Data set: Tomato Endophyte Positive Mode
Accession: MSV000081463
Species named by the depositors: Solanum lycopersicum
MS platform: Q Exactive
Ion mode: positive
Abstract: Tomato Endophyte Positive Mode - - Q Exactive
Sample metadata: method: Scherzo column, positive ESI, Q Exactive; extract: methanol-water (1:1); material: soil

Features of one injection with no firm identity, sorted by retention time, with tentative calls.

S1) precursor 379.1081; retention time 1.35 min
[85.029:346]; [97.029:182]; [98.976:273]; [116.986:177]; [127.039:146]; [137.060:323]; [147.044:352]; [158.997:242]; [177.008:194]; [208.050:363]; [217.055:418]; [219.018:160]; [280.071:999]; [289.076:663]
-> Likely calcium adduct ion: CaC14H26NO6Cl+. (p = 0.52)

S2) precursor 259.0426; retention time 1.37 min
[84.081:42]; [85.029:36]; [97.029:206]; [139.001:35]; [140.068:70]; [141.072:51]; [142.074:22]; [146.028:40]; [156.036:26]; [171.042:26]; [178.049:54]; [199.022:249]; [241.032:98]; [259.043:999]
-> Mass differences fit H2O to 241.032, C2H4O2 to 199.022. Fragments with one fitting formula: 97.029 C5H5O2+, 85.029 C4H5O2+. Formula: undetermined. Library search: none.

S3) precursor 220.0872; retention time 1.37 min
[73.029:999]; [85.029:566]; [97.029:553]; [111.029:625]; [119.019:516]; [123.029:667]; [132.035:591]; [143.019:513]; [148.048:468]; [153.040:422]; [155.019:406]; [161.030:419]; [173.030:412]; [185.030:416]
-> Formula: undetermined. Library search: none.

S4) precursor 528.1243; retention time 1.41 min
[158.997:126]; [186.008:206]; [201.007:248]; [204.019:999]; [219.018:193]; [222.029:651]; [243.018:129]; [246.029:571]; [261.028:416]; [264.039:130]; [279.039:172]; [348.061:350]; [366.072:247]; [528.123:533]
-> Mass differences fit C6H10O5 to 366.072, C6H12O6 to 348.061, C12H20O10 to 204.019. Formula candidates: C20H28NNaO12P+ 0.28; C15H32NO15P2+ 0.21. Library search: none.

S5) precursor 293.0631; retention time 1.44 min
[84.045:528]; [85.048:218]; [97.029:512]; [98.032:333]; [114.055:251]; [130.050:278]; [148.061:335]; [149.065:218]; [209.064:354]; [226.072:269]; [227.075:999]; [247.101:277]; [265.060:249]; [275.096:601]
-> Fragments with one fitting formula: 148.061 C5H10NO4+, 130.050 C5H8NO3+, 114.055 C5H8NO2+, 97.029 C5H5O2+, 84.045 C4H6NO+. Possible markers: 84.045 (glutamate or glutamine fragment). Formula: undetermined. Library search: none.

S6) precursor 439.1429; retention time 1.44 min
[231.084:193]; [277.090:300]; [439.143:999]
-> Likely formula C15H28O13 ([M+Na]+, ion C15H28NaO13+). (p = 0.78).
Annotated peaks: m/z 231.084 C8H16NaO6+; m/z 277.090 C9H18NaO8+; m/z 439.143 C15H28NaO13+ precursor

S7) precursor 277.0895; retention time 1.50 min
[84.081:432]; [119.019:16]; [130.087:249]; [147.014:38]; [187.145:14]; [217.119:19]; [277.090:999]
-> Fragments with one fitting formula: 130.087 C6H12NO2+, 84.081 C5H10N+. Possible markers: 84.081 (lysine or pipecolate immonium). Formula: undetermined. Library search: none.

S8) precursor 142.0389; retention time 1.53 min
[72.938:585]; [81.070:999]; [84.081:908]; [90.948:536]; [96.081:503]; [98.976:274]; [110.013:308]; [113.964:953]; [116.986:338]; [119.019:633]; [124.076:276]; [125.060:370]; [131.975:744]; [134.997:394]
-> Mass differences fit CH4O to 110.013. Formula: undetermined. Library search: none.

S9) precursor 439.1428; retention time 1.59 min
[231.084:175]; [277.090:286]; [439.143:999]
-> Likely formula C15H28O13 ([M+Na]+, ion C15H28NaO13+). (p = 0.73).
Annotated peaks: m/z 231.084 C8H16NaO6+; m/z 277.090 C9H18NaO8+; m/z 439.143 C15H28NaO13+ precursor

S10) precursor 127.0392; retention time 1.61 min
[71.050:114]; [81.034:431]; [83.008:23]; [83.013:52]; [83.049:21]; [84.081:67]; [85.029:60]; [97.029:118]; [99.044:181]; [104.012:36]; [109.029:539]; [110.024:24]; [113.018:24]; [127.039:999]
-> Mass differences fit H2O to 109.029, CO to 99.044, CH2O to 97.029, CH2O2 to 81.034. Fragments with one fitting formula: 109.029 C6H5O2+, 99.044 C5H7O2+, 97.029 C5H5O2+, 85.029 C4H5O2+, 83.013 C4H3O2+, 81.034 C5H5O+, 71.050 C4H7O+. Formula: undetermined. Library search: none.

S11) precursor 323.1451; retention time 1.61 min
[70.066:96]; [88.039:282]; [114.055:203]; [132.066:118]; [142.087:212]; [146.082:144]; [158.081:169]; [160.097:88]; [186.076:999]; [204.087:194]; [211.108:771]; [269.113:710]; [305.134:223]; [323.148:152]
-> [M+H]+ of C12H22N2O8; best candidate, uncertain: avenic acid A, O=C(O)C(O)CCNC(CCNC(CCO)C(=O)O)C(=O)O. (p = 0.51).
Possible structures for C12H22N2O8 [M+H]+ (probability): avenic acid A, O=C(O)C(O)CCNC(CCNC(CCO)C(=O)O)C(=O)O: 0.51; CC(O)C(NCCC(NCCC(O)C(=O)O)C(=O)O)C(=O)O: 0.10; something else: 0.39
Annotated peaks: m/z 70.066 C4H8N+; m/z 88.039 C3H6NO2+; m/z 114.055 C5H8NO2+; m/z 132.066 C5H10NO3+; m/z 142.087 C7H12NO2+; m/z 146.082 C6H12NO3+; m/z 158.081 C7H12NO3+; m/z 160.097 C7H14NO3+; m/z 186.076 C8H12NO4+; m/z 204.087 C8H14NO5+; m/z 211.108 C10H15N2O3+; m/z 269.113 C12H17N2O5+; m/z 305.134 C12H21N2O7+; m/z 323.148 C12H23N2O8+ precursor

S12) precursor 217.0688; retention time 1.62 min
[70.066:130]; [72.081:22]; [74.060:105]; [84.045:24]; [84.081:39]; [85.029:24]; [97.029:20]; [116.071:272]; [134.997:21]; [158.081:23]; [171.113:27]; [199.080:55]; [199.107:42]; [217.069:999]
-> Fragments with one fitting formula: 84.045 C4H6NO+, 74.060 C3H8NO+, 70.066 C4H8N+. Possible markers: 70.066 (proline immonium). Formula: undetermined. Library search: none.

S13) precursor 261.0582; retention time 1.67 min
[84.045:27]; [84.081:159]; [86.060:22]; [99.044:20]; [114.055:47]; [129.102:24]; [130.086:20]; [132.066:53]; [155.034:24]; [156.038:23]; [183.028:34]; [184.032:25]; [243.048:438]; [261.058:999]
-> Mass differences fit H2O to 243.048. Fragments with one fitting formula: 114.055 C5H8NO2+, 86.060 C4H8NO+, 84.045 C4H6NO+. Formula: undetermined. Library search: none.

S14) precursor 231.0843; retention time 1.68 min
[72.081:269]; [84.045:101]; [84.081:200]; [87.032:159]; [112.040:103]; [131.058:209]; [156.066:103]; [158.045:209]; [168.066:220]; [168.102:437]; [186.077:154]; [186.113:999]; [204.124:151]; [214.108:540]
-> Fragments with one fitting formula: 158.045 C6H8NO4+, 156.066 C7H10NO3+, 112.040 C5H6NO2+, 84.081 C5H10N+, 84.045 C4H6NO+, 72.081 C4H10N+. Possible markers: 84.081 (lysine or pipecolate immonium). Formula: undetermined. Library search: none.

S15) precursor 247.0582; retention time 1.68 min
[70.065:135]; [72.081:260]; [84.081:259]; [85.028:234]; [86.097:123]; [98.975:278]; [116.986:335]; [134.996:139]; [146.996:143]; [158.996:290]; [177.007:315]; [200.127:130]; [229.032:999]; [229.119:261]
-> Fragments with one fitting formula: 86.097 C5H12N+, 85.028 C4H5O2+, 84.081 C5H10N+, 72.081 C4H10N+, 70.065 C4H8N+. Possible markers: 84.081 (lysine or pipecolate immonium). Formula: undetermined. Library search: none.

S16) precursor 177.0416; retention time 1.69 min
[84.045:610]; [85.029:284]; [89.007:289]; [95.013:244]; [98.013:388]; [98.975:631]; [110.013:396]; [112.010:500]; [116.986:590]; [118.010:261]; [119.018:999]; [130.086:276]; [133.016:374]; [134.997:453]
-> Fragments with one fitting formula: 85.029 C4H5O2+, 84.045 C4H6NO+. Possible markers: 84.045 (glutamate or glutamine fragment). Formula: undetermined. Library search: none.

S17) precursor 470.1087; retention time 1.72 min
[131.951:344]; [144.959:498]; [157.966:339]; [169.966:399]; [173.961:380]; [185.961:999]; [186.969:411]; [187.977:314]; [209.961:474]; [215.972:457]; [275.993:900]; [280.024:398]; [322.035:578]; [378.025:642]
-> Likely iron adduct ion: FeC16H30O12+. (p = 0.87)

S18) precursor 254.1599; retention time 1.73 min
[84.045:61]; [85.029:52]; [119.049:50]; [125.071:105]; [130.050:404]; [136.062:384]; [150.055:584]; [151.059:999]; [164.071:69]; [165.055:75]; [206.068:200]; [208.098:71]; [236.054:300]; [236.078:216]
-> Ion formula probably C10H24NO6+. This spectrum alone may not be enough to confirm it.

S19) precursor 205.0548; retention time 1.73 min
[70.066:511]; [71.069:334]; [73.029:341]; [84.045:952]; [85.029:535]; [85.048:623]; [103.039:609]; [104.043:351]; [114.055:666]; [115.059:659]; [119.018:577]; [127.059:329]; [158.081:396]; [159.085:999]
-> Fragments with one fitting formula: 103.039 C4H7O3+, 85.029 C4H5O2+, 73.029 C3H5O2+. Formula: undetermined. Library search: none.

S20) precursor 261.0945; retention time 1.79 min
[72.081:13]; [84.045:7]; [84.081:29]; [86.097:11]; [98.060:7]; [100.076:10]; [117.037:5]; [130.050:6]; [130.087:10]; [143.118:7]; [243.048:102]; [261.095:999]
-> Fragments with one fitting formula: 130.087 C6H12NO2+, 130.050 C5H8NO3+, 100.076 C5H10NO+, 98.060 C5H8NO+, 86.097 C5H12N+, 84.081 C5H10N+, 84.045 C4H6NO+, 72.081 C4H10N+. Possible markers: 84.081 (lysine or pipecolate immonium). Formula: undetermined. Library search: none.

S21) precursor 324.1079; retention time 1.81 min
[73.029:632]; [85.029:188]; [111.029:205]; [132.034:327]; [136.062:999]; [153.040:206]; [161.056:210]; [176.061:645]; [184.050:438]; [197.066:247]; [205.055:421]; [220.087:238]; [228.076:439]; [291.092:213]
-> Fragments with one fitting formula: 136.062 C5H6N5+, 85.029 C4H5O2+, 73.029 C3H5O2+. Possible markers: 136.062 (protonated adenine). Formula: undetermined. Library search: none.

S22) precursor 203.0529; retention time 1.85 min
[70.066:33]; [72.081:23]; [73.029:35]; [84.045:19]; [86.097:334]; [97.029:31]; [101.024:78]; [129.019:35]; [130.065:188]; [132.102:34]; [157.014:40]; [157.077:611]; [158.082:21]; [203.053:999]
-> Fragments with one fitting formula: 157.077 C10H9N2+, 157.014 C6H5O5+, 130.065 C9H8N+, 129.019 C5H5O4+, 73.029 C3H5O2+. Possible markers: 130.065 (indole methylene). Formula: undetermined. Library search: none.

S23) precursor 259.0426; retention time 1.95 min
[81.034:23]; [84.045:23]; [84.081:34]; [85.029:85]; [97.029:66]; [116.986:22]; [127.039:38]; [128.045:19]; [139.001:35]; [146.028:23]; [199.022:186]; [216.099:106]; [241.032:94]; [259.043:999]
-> Mass differences fit H2O to 241.032, C2H4O2 to 199.022. Fragments with one fitting formula: 127.039 C6H7O3+, 97.029 C5H5O2+, 85.029 C4H5O2+, 84.045 C4H6NO+, 81.034 C5H5O+. Formula: undetermined. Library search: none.

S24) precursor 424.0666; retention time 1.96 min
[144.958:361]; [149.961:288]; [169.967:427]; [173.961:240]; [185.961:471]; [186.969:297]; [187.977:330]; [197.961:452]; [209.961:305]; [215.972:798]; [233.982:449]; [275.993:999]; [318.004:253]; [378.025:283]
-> Reads as inorganic or metal-containing ion. (p = 0.80)

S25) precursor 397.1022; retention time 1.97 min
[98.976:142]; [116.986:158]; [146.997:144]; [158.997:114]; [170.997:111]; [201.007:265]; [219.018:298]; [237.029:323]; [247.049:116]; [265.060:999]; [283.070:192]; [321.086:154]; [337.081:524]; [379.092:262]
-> Reads as metal adduct ion. (p = 0.70)

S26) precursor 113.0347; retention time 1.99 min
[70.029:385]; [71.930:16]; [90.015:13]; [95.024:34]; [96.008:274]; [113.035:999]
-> Likely Uracil, O=c1cc[nH]c(=O)[nH]1 (C4H4N2O2, [M+H]+). (p = 0.79).
Possible structures for C4H4N2O2 [M+H]+ (probability): Uracil, O=c1cc[nH]c(=O)[nH]1: 0.79; something else: 0.21
Annotated peaks: m/z 70.029 C3H4NO+; m/z 95.024 C4H3N2O+; m/z 96.008 C4H2NO2+; m/z 113.035 C4H5N2O2+ precursor

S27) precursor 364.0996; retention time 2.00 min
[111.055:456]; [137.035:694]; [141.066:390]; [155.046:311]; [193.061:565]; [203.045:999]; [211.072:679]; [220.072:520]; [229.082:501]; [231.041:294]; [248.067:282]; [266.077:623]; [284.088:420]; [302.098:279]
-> Fragments with one fitting formula: 155.046 C6H7N2O3+, 141.066 C6H9N2O2+, 111.055 C5H7N2O+. Formula candidates: C12H18N3O10+ 0.28. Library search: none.

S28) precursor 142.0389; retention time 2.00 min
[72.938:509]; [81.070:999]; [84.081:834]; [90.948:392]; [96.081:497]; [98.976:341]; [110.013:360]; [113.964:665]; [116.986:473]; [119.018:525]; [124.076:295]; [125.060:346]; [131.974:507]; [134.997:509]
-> Mass differences fit CH4O to 110.013. Formula: undetermined. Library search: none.

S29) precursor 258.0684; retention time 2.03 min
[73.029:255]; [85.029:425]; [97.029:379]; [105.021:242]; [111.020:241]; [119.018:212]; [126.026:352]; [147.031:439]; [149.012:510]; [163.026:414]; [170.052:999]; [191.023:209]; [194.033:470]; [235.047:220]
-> Mass differences fit C5H8O4 to 126.026. Fragments with one fitting formula: 73.029 C3H5O2+. Formula: undetermined. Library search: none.
